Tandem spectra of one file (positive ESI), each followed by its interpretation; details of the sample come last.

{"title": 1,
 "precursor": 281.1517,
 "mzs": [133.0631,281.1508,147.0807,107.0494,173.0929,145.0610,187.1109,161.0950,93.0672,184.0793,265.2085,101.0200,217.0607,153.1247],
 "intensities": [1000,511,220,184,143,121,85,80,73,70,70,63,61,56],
 "label": ["C9H9O+ loss of C10H12O","C19H21O2+ (precursor)","C10H11O+ loss of C9H10O","C7H7O+ loss of C12H14O","","","C13H15O+ loss of C6H6O","C11H13O+ loss of C8H8O","","","","","",""]}
Ion formula probably C19H21O2+. Another ion of the same compound would help confirm this. Elutes at 4.7 min.

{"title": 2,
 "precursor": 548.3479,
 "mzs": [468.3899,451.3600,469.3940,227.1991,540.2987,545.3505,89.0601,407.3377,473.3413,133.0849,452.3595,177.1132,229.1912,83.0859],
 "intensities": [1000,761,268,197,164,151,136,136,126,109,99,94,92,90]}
Losses from the precursor: SO3 to 468.3899. By mass alone: 89.0601 C4H9O2+, 83.0859 C6H11+. Elutes at 5.5 min.

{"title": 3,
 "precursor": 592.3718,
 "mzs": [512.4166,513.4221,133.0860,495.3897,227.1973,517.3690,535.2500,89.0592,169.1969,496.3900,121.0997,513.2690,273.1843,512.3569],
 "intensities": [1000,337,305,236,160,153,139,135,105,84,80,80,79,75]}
Losses from the precursor: SO3 to 512.4166. By mass alone: 89.0592 C4H9O2+. Elutes at 5.5 min.

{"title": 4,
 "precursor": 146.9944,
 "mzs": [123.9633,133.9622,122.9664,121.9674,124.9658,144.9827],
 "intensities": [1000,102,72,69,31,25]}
Reads as inorganic or metal-containing ion. Elutes at 10.5 min.

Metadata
Organism: Homo sapiens
Instrument: maXis
Study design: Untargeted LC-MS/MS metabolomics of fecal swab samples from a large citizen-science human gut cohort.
Material: feces
Extract: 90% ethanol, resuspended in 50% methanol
Clinical group: unhealthy (not otherwise specified)
Data set: AmericanGut3K dataset
